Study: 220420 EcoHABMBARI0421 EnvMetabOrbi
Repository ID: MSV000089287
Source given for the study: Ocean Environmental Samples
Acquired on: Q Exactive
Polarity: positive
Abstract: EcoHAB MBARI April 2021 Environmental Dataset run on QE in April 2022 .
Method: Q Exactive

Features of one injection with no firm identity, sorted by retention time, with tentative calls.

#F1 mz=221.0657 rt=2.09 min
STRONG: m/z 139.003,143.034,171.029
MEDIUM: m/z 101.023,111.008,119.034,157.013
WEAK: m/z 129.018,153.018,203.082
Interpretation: Likely dimethyl citrate, COC(=O)CC(O)(CC(=O)O)C(=O)OC or a close isomer (C8H12O7, [M+H]+). Confidence 0.75.
Ranked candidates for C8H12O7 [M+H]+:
  0.32 dimethyl citrate, COC(=O)CC(O)(CC(=O)O)C(=O)OC
  0.25 Citronensauredimethylester, COC(=O)CC(O)(CC(=O)OC)C(=O)O
  0.05 3-methoxy-3-methoxycarbonylpentanedioic acid, COC(=O)C(CC(=O)O)(CC(=O)O)OC
  0.38 none of these

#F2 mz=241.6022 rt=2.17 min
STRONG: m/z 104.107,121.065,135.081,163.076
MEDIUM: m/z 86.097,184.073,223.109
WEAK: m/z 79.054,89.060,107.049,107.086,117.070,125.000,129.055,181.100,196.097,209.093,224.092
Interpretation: Unassigned.

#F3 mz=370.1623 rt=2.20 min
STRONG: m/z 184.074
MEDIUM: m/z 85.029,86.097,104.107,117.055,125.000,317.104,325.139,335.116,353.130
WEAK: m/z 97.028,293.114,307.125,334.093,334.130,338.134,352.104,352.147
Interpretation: A weak lead: LPC 6:1;O, C14H28NO8P, [M+H]+. Confidence 0.68.

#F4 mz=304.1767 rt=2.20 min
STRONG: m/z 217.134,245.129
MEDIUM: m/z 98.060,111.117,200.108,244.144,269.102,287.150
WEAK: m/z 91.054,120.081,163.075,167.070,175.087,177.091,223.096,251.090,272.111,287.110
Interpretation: Precursor loses NH3 to 287.150. Fragments with one fitting formula: 111.117 C8H15+, 98.060 C5H8NO+.

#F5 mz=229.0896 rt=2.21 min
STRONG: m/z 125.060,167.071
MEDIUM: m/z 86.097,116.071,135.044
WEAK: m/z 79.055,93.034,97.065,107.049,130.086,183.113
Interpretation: Fragments with one fitting formula: 167.071 C9H11O3+, 125.060 C7H9O2+.

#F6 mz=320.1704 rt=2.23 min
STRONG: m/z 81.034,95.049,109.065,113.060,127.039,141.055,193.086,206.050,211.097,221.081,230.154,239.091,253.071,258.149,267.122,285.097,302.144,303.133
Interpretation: Fragments with one fitting formula: 141.055 C7H9O3+, 127.039 C6H7O3+, 109.065 C7H9O+.

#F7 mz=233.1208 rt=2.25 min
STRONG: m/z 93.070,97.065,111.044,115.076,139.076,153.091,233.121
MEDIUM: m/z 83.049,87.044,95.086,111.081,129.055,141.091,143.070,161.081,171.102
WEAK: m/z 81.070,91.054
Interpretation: Ranked ion formulas (unconfirmed): C11H21O3S+ (score 0.87, explains 97%). Fragments with one fitting formula: 129.055 C6H9O3+, 115.076 C6H11O2+, 97.065 C6H9O+.

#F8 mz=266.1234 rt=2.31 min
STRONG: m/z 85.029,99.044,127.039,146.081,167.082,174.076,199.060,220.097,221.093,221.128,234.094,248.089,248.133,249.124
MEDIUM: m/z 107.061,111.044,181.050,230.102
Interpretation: Best ion formula, uncertain: C10H20NO7+. Confidence 0.52.

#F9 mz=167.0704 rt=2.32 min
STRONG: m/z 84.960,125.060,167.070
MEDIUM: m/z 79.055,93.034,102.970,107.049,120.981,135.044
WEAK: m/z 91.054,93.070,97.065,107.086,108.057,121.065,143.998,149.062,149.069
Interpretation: Composition C9H11O3+; not identified further. Confidence 1.00.

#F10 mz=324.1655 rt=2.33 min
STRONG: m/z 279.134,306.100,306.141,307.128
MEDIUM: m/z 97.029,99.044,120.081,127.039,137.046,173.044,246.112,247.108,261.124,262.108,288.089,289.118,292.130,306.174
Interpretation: Fragments with one fitting formula: 137.046 C5H5N4O+, 99.044 C5H7O2+, 97.029 C5H5O2+.

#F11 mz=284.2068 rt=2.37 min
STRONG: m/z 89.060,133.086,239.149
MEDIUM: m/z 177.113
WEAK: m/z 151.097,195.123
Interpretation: [M+NH4]+ of C12H26O6; best candidate, uncertain: 3,6,9,12,15-Pentaoxaheptadecan-1-ol, CCOCCOCCOCCOCCOCCO. Confidence 0.55.
Ranked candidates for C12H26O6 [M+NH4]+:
  0.55 3,6,9,12,15-Pentaoxaheptadecan-1-ol, CCOCCOCCOCCOCCOCCO
  0.45 none of these

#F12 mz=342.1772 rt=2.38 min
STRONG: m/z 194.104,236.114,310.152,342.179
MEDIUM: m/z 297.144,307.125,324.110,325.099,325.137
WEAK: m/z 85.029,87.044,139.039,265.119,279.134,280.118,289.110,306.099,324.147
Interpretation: Precursor loses CH4O to 310.152. Fragments with one fitting formula: 139.039 C7H7O3+, 87.044 C4H7O2+, 85.029 C4H5O2+.

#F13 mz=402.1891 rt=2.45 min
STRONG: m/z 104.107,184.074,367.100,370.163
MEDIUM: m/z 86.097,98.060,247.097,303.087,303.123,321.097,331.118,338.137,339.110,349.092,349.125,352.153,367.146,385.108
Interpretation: Ion C15H33NO9P+, likely [M+H]+ of C15H32NO9P; structure open. Confidence 0.88.

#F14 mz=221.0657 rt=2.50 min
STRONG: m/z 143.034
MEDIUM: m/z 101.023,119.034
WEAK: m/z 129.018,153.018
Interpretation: Likely dimethyl citrate, COC(=O)CC(O)(CC(=O)O)C(=O)OC or a close isomer (C8H12O7, [M+H]+). Confidence 0.73.
Ranked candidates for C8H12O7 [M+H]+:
  0.31 dimethyl citrate, COC(=O)CC(O)(CC(=O)O)C(=O)OC
  0.25 Citronensauredimethylester, COC(=O)CC(O)(CC(=O)OC)C(=O)O
  0.05 3-methoxy-3-methoxycarbonylpentanedioic acid, COC(=O)C(CC(=O)O)(CC(=O)O)OC
  0.39 none of these

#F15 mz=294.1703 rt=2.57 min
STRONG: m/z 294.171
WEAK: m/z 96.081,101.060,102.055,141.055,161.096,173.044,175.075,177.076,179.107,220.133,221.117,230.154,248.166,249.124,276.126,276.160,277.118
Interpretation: Best ion formula, uncertain: C16H24NO4+. This scan alone may not settle the call. Confidence 0.80.

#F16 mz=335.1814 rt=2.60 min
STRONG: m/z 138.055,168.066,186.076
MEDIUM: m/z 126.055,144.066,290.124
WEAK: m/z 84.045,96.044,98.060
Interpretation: Best ion formula, uncertain: C14H27N2O7+. Confidence 0.77.

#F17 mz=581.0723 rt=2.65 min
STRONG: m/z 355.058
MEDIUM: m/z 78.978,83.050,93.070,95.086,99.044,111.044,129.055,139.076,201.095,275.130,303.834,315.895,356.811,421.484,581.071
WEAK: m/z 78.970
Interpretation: Fragments with one fitting formula: 139.076 C8H11O2+, 111.044 C6H7O2+, 93.070 C7H9+.

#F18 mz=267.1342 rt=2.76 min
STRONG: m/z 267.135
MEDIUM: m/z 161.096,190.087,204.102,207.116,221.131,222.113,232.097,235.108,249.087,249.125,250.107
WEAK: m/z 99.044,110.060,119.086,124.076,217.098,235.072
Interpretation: Composition C13H19N2O4+; not identified further. Confidence 0.92.

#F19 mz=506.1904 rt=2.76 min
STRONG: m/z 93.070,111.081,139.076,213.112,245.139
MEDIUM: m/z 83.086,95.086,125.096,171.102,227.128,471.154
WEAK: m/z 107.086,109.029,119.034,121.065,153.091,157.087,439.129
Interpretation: Ranked ion formulas (unconfirmed): C18H36NO13S+ (score 0.17, explains 100%). Precursor loses H2O + NH3 to 471.154. Fragments with one fitting formula: 139.076 C8H11O2+, 111.081 C7H11O+, 93.070 C7H9+.

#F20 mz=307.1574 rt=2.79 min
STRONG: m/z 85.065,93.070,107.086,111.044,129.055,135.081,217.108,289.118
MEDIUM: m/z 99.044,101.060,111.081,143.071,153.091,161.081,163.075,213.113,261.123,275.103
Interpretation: Ranked ion formulas (unconfirmed): C14H27O5S+ (score 0.68, explains 88%). Top candidate: [M+H]+ of C14H26O5S. Fragments with one fitting formula: 135.081 C9H11O+, 93.070 C7H9+, 85.065 C5H9O+.

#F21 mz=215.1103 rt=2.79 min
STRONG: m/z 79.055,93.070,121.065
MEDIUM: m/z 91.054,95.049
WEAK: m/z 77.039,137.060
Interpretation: Best ion formula, uncertain: C11H19O2S+. Confidence 0.71.

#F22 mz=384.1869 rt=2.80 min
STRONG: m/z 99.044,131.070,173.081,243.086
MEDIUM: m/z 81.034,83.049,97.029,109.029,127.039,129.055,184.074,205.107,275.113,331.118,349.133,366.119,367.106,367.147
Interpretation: Best ion formula, uncertain: C15H30NO10+. Confidence 0.59.

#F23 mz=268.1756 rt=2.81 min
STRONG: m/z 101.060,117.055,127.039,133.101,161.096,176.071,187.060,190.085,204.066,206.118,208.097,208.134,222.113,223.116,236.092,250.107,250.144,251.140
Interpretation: Ion C11H26NO6+, likely [M+NH4]+ of C11H22O6; structure open.

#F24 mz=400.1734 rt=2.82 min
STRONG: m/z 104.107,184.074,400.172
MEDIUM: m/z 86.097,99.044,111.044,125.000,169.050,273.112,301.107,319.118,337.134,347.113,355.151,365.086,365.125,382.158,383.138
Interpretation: A weak lead: LPC 7:1;O2, C15H30NO9P, [M+H]+. Confidence 0.74.

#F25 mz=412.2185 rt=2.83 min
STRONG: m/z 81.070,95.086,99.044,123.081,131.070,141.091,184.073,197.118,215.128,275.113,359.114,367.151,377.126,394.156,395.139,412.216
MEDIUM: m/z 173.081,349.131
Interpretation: Ranked ion formulas (unconfirmed): C17H34NO10+ (score 0.17, explains 58%). Fragments with one fitting formula: 131.070 C6H11O3+, 123.081 C8H11O+, 99.044 C5H7O2+.
